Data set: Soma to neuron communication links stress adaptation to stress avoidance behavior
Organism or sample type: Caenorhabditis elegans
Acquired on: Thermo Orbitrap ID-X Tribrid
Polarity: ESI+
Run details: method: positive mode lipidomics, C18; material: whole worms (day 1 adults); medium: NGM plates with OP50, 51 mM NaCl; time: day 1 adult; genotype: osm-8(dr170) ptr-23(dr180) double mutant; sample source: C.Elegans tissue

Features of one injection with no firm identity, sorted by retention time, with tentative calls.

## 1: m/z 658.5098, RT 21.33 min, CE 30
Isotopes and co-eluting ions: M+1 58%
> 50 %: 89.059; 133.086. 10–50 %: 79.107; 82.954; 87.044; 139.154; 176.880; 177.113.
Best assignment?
Ion C33H72NO11+, likely [M+NH4]+ of C33H68O11; structure open. Class: Organooxygen compounds. Estimated probability 0.76.
Ranked candidates for C33H68O11 [M+NH4]+: C13-Alcohol-10-ethoxylate, CCCCCCCCCCCCCOCCOCCOCCOCCOCCOCCOCCOCCOCCOCCO 0.23 | CCCCCCCCCCCC(C)OCCOCCOCCOCCOCCOCCOCCOCCOCCOCCO 0.20 | CC(C)CCCCCCCCCCOCCOCCOCCOCCOCCOCCOCCOCCOCCOCCO 0.05 | not listed 0.52
Peaks: 87.044 C4H7O2+ | 89.059 C4H9O2+ | 133.086 C6H13O3+ | 177.113 C8H17O4+

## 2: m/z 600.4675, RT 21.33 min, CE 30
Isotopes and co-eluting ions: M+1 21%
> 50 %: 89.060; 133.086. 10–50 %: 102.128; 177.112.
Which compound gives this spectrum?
[M+NH4]+ of C30H62O10; probably Polidocanol, CCCCCCCCCCCCOCCOCCOCCOCCOCCOCCOCCOCCOCCO or a near isomer. Class: Organooxygen compounds. Estimated probability 0.82.
Ranked candidates for C30H62O10 [M+NH4]+: Polidocanol, CCCCCCCCCCCCOCCOCCOCCOCCOCCOCCOCCOCCOCCO 0.82 | not listed 0.18
Peaks: 89.060 C4H9O2+ | 133.086 C6H13O3+ | 177.112 C8H17O4+

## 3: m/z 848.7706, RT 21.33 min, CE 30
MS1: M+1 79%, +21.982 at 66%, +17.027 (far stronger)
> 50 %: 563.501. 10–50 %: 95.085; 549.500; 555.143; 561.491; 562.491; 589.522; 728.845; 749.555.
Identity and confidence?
Ion formula C53H102NO6+; adduct and structure open. A better scan would help confirm this.

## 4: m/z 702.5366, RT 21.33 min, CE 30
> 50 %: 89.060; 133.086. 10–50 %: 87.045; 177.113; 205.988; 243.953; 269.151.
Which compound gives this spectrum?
Tentative composition C35H76NO12+. Estimated probability 0.58.
Ranked candidates for C35H72O12 [M+NH4]+: CCCCCCCCCCCCCOCCOCCOCCOCCOCCOCCOCCOCCOCCOCCOCCO 0.41 | not listed 0.59
Peaks: 87.045 C4H7O2+ | 89.060 C4H9O2+ | 133.086 C6H13O3+ | 177.113 C8H17O4+

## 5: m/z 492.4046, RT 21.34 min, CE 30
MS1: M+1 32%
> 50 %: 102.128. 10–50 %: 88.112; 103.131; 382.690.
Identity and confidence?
Tentative composition C30H54NO4+. Estimated probability 0.80.
Peaks: 88.112 C5H14N+ | 102.128 C6H16N+

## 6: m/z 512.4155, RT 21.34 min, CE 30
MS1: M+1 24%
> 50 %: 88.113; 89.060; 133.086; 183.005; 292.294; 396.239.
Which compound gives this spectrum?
Tentative composition C26H58NO8+. Estimated probability 0.55.
Peaks: 89.060 C4H9O2+ | 133.086 C6H13O3+

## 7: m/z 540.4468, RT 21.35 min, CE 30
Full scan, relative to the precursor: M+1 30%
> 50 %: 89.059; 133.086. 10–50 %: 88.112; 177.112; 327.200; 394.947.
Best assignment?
[M+NH4]+ of C28H58O8; a weak lead is CCCCCCCCCCCCCCOCCOCCOCCOCCOCCOCCOCCO or something close to it. Class: Organooxygen compounds. Estimated probability 0.59.
Ranked candidates for C28H58O8 [M+NH4]+: CCCCCCCCCCCCCCOCCOCCOCCOCCOCCOCCOCCO 0.59 | not listed 0.41

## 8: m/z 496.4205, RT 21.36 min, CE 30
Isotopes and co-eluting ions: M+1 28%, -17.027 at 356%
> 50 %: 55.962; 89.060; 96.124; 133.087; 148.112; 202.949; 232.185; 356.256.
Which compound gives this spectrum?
Tentative composition C26H58NO7+. Some main peaks are unassigned, so the spectrum may be mixed.

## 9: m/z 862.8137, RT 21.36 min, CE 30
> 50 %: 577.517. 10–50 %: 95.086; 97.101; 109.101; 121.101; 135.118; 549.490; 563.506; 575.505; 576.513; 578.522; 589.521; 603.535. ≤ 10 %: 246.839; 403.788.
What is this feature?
Tentative composition C55H106NO5+. The spectrum may be mixed.

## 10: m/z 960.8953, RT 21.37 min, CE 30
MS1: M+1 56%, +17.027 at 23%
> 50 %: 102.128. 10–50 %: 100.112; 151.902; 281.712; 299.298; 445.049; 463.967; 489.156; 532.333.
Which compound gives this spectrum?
Tentative composition C61H118NO6+. Estimated probability 0.75.

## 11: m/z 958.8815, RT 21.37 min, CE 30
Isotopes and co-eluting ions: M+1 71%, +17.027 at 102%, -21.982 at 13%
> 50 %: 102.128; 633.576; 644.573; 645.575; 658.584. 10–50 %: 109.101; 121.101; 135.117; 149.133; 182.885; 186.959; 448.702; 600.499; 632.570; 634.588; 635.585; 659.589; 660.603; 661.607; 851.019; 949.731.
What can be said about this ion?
Ion formula C61H116NO6+; adduct and structure open. A better scan would help confirm this.

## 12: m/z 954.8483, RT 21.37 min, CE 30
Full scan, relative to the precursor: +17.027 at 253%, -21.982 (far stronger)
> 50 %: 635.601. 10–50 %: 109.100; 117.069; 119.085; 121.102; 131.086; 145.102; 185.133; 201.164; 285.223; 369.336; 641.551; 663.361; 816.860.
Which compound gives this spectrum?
Ion formula C61H112NO6+; adduct and structure open. Class: Glycerolipids. Estimated probability 1.00.
Peaks: 109.100 C8H13+ | 117.069 C9H9+ | 119.085 C9H11+ | 121.102 C9H13+ | 131.086 C10H11+ | 185.133 C14H17+ | 201.164 C15H21+ | 369.336 C23H45O3+ | 641.551 C42H73O4+

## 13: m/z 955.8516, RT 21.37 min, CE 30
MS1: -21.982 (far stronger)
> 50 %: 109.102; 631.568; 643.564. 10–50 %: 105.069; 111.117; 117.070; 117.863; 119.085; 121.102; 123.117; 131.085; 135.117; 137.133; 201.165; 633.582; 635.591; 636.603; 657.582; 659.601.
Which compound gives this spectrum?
Ion formula C61H112NO6+; adduct and structure open. Class: Glycerolipids. The selected precursor is its M+1 isotope peak. Estimated probability 0.96.

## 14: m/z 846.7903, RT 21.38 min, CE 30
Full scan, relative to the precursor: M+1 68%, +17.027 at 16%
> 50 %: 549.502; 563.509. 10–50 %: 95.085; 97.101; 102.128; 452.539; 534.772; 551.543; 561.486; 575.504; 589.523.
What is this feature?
Tentative composition C54H104NO5+.

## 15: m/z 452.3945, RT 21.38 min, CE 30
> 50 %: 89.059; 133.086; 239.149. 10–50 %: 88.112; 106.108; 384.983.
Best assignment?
Tentative composition C24H54NO6+. Class: Organooxygen compounds. Estimated probability 0.80.
Peaks: 239.149 C10H23O6+

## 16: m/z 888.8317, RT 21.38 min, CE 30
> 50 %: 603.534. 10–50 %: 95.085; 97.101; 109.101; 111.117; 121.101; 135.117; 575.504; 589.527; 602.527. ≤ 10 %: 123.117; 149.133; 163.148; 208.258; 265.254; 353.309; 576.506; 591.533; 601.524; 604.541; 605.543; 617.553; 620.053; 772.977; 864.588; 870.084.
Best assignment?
Fragments with one fitting formula: 135.117 C10H15+, 121.101 C9H13+, 111.117 C8H15+, 109.101 C8H13+, 97.101 C7H13+, 95.085 C7H11+. No confident formula. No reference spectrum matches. The spectrum may be mixed.

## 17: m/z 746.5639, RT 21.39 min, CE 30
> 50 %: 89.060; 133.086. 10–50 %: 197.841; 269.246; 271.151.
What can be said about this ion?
Ion C37H80NO13+, likely [M+NH4]+ of C37H76O13; structure open. A better scan would help confirm this. Estimated probability 0.75.
Ranked candidates for C37H76O13 [M+NH4]+: CCCCCCCCCCCCCOCCOCCOCCOCCOCCOCCOCCOCCOCCOCCOCCOCCO 0.20 | not listed 0.80
Peaks: 89.060 C4H9O2+ | 133.086 C6H13O3+

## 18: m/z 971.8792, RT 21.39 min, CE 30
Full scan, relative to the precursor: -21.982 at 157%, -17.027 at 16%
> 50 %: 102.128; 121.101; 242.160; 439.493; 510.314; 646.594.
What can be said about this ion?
Ion formula C62H116NO6+; adduct and structure open. The selected precursor is its M+1 isotope peak.

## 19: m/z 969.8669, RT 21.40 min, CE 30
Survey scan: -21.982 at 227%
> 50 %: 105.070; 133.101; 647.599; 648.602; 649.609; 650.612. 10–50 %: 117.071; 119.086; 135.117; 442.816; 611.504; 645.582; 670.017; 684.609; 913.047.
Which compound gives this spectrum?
Ion formula C62H114NO6+; adduct and structure open. The selected precursor is its M+1 isotope peak.
